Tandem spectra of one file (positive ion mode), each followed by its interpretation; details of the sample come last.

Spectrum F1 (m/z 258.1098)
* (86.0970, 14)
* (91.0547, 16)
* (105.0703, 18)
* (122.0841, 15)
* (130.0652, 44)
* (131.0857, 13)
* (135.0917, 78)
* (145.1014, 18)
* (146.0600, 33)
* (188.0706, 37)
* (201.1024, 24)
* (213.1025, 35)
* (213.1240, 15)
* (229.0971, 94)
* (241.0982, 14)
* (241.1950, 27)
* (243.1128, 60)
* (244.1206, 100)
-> By mass alone: 145.1014 C11H13+, 135.0917 C8H11N2+, 131.0857 C10H11+, 130.0652 C9H8N+, 105.0703 C8H9+, 91.0547 C7H7+, 86.0970 C5H12N+. No confident formula. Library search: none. It comes off at 10.1 min.

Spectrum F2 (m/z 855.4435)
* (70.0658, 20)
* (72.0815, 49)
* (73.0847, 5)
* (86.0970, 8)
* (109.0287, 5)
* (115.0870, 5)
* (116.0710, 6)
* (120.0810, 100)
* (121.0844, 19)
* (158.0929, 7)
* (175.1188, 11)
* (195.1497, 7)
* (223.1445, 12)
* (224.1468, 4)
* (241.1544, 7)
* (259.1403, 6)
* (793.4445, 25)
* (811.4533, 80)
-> Losses from the precursor: CO2 to 811.4533. By mass alone: 158.0929 C6H12N3O2+, 120.0810 C8H10N+, 116.0710 C5H10NO2+, 115.0870 C5H11N2O+, 109.0287 C6H5O2+, 86.0970 C5H12N+, 72.0815 C4H10N+, 70.0658 C4H8N+. No confident formula. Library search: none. It comes off at 10.0 min.

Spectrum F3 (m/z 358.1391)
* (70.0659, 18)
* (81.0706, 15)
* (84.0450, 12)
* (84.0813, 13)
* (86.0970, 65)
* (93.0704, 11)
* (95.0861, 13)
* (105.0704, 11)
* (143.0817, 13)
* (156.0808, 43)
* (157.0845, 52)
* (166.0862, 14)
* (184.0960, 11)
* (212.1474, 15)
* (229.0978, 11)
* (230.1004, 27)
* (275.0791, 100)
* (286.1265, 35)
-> Losses from the precursor: C5H7NO3 to 229.0978. By mass alone: 156.0808 C11H10N+, 143.0817 C6H11N2O2+, 105.0704 C8H9+, 95.0861 C7H11+, 93.0704 C7H9+, 86.0970 C5H12N+, 84.0813 C5H10N+, 84.0450 C4H6NO+, 81.0706 C6H9+, 70.0659 C4H8N+. Ranked ion formulas (unconfirmed): C18H20N3O5+, score 0.48. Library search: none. It comes off at 10.0 min.

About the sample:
MS platform: Q Exactive
Sample metadata: medium: SY; extract: methanol; run type: medium control
Dataset: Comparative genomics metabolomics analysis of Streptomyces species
